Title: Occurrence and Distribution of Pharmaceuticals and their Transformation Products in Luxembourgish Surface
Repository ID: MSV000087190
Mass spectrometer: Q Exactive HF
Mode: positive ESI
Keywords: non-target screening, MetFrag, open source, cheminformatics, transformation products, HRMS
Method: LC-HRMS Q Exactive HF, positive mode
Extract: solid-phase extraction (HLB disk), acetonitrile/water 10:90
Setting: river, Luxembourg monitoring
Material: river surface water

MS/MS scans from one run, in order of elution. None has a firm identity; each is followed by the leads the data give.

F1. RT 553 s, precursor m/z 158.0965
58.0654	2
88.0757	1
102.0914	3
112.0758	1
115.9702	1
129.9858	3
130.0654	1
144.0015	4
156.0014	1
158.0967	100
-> Precursor loses C2H4 to 130.0654. Tentative composition C11H12N+. Another ion of the same compound would help confirm this.

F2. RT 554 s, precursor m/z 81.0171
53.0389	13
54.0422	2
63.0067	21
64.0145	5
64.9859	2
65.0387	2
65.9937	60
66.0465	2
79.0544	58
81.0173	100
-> Precursor loses H2O to 63.0067. No formula scored well. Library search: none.

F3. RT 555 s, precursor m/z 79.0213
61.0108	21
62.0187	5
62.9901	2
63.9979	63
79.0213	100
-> Precursor loses H2O to 61.0108. C2H6OS, seen as [M+H]+; assigned to Dimethyl sulfoxide, C[S+](C)[O-].
Structure candidates for C2H6OS [M+H]+, most likely first: Dimethyl sulfoxide, C[S+](C)[O-] 90% | other 10%

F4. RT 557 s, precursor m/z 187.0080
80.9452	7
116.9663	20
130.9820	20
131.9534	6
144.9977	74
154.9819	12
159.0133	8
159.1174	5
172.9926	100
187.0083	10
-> Precursor loses CH4O to 154.9819, C2H2O to 144.9977. No formula scored well. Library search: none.

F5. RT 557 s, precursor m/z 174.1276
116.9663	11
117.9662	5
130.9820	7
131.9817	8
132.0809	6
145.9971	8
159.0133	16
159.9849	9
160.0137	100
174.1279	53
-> Tentative composition C12H16N+. Another ion of the same compound would help confirm this. Some main peaks are unassigned, so the spectrum may be mixed.

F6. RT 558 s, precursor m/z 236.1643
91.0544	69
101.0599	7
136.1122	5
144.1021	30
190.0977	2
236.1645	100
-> C14H22NO2+; most likely C14H22NO2 as [M]+. No structure assigned.
Structure candidates for C14H22NO2 [M]+, most likely first: C[N+](C)(CCCCC(=O)O)Cc1ccccc1 (in silico) 17% | other 83%

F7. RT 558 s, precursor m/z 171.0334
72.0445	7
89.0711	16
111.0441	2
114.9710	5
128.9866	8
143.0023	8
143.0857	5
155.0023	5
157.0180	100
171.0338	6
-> Likely calcium adduct ion: CaC7H10NNa+.

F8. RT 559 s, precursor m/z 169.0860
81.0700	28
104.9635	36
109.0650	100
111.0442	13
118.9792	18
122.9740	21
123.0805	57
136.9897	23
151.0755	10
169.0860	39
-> Precursor loses H2O to 151.0755, CH2O2 to 123.0805, C2H4O2 to 109.0650. C9H13O3+; most likely C9H12O3 as [M+H]+. No structure assigned.
Structure candidates for C9H12O3 [M+H]+, most likely first: Epoxyoxophorone, CC1(C)CC(=O)C2OC2(C)C1=O 10% | other 90%

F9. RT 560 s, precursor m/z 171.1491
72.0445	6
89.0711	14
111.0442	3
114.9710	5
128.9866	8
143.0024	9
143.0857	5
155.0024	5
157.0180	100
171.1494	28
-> Tentative composition C9H19N2O+. Some main peaks are unassigned, so the spectrum may be mixed.

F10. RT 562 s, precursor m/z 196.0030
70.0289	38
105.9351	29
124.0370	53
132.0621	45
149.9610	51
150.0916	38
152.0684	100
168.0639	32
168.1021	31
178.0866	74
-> Likely iron adduct ion: FeC4H12O5+. A better scan would help confirm this.

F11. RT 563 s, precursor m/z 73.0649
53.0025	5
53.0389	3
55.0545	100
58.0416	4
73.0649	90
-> Precursor loses H2O to 55.0545. C4H9O+; most likely C4H8O as [M+H]+. No structure assigned. Class: Organooxygen compounds.
Structure candidates for C4H8O [M+H]+, most likely first: Butanone, CCC(C)=O 47% | 2-methylpropanal, CC(C)C=O 11% | other 42%

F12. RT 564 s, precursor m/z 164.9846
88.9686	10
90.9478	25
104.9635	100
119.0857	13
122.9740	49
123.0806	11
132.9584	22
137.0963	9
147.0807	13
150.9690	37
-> Likely iron adduct ion: FeC3H9O4+.

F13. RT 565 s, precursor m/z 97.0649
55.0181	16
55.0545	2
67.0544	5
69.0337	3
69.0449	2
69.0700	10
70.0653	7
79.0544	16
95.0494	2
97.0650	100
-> Precursor loses H2O to 79.0544, CO to 69.0700, CH2O to 67.0544, C3H6 to 55.0181. By mass alone: 95.0494 C6H7O+, 79.0544 C6H7+, 69.0700 C5H9+, 69.0449 C3H5N2+, 69.0337 C4H5O+, 67.0544 C5H7+, 55.0545 C4H7+, 55.0181 C3H3O+. No formula scored well. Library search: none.

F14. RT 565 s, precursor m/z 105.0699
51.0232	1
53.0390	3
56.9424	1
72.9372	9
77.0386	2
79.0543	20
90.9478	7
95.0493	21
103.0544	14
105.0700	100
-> Precursor loses C2H4 to 77.0386. The ion is C8H9+. A better scan would help confirm this.

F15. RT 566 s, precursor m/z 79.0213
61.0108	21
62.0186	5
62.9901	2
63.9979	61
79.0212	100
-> Precursor loses H2O to 61.0108. C2H6OS, seen as [M+H]+; assigned to Dimethyl sulfoxide, C[S+](C)[O-].
Structure candidates for C2H6OS [M+H]+, most likely first: Dimethyl sulfoxide, C[S+](C)[O-] 90% | other 10%

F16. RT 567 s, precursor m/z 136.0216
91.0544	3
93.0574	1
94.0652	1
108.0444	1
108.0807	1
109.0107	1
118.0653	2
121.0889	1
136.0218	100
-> Precursor loses HCN to 109.0107. Tentative composition C7H6NS+.

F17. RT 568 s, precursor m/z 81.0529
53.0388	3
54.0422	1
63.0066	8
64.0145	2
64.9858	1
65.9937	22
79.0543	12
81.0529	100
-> Tentative composition C5H6N+. The selected precursor is its M+1 isotope peak.

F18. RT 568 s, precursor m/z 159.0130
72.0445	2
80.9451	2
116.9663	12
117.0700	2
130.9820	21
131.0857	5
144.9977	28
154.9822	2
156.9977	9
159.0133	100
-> Precursor loses C2H4 to 130.9820, C3H6 to 116.9663. No formula scored well. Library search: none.

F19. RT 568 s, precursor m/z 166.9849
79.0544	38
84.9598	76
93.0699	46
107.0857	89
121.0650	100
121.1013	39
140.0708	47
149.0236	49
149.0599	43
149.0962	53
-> Reads as inorganic or metal-containing ion. A better scan would help confirm this.

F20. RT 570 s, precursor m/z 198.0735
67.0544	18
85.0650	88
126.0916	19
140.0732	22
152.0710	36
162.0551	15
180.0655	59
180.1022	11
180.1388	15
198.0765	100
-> By mass alone: 126.0916 C7H12NO+, 85.0650 C5H9O+, 67.0544 C5H7+. No formula scored well. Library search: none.

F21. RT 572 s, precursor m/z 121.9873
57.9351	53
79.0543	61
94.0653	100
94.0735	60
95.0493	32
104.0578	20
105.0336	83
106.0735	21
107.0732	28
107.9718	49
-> No formula scored well. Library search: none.

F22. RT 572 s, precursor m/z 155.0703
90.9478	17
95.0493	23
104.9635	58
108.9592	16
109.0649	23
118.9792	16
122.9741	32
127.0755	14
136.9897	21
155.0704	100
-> Precursor loses CO to 127.0755, CH2O2 to 109.0649, C2H4O2 to 95.0493. The ion is C8H11O3+. May be an in-source fragment.

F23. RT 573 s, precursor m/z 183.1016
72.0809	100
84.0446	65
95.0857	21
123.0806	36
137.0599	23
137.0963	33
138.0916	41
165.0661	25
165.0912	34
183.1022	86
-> Precursor loses H2O to 165.0912, CH2O2 to 137.0963, C2H6O to 137.0599, C2H4O2 to 123.0806. C10H15O3+; most likely C10H14O3 as [M+H]+. No structure assigned.

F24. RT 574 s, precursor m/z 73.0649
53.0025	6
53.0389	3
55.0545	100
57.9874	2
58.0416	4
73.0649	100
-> Precursor loses H2O to 55.0545. C4H9O+; most likely C4H8O as [M+H]+. No structure assigned.
Structure candidates for C4H8O [M+H]+, most likely first: Tetrahydrofuran, C1CCOC1 25% | Butanone, CCC(C)=O 8% | 2-methylpropanal, CC(C)C=O 6% | Cyclobutanol, OC1CCC1 3% | other 58%

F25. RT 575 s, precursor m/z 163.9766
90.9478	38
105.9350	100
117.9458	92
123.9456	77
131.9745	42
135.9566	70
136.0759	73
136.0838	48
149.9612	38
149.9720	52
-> Reads as inorganic or metal-containing ion.

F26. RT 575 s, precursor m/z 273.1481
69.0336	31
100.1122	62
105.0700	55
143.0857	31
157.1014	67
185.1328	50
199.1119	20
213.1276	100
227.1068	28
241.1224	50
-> Precursor loses CH4O to 241.1224, C2H6O to 227.1068, C2H4O2 to 213.1276. Tentative composition C17H21O3+.

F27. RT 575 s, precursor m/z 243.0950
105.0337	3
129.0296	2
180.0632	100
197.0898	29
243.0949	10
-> Precursor loses CH2O2 to 197.0898. Tentatively N(6)-trifluoroacetyl-lysine, NC(CCCCNC(=O)C(F)(F)F)C(=O)O (C8H13F3N2O3, [M+H]+). Class: Carboxylic acids and derivatives.
Structure candidates for C8H13F3N2O3 [M+H]+, most likely first: N(6)-trifluoroacetyl-lysine, NC(CCCCNC(=O)C(F)(F)F)C(=O)O 64% | other 36%

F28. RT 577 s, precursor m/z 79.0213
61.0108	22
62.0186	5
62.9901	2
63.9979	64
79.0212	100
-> Precursor loses H2O to 61.0108. C2H6OS, seen as [M+H]+; assigned to Dimethyl sulfoxide, C[S+](C)[O-].
Structure candidates for C2H6OS [M+H]+, most likely first: Dimethyl sulfoxide, C[S+](C)[O-] 90% | other 10%

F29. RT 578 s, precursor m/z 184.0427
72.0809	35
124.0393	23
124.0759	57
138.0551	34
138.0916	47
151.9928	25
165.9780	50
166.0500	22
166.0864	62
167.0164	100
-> Precursor loses NH3 to 167.0164. Tentative composition C8H10NO2S+.

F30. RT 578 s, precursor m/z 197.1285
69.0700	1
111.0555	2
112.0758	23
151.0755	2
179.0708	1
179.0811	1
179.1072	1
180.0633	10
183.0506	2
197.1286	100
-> Tentative composition C10H17N2O2+.

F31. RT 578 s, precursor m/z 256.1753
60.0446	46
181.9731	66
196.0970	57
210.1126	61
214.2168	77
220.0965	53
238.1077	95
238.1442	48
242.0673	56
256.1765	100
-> The ion is C10H26NO6+. A better scan would help confirm this.

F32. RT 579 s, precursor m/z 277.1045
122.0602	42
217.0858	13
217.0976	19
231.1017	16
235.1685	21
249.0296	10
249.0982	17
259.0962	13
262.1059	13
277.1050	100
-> Tentative composition C10H22KO6+. Another ion of the same compound would help confirm this.

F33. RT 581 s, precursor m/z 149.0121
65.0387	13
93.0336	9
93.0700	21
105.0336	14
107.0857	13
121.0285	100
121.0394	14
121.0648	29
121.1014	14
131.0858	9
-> No formula scored well. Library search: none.

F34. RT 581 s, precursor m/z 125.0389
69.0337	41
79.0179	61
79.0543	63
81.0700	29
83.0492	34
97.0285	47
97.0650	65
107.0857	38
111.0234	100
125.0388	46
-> No formula scored well. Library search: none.
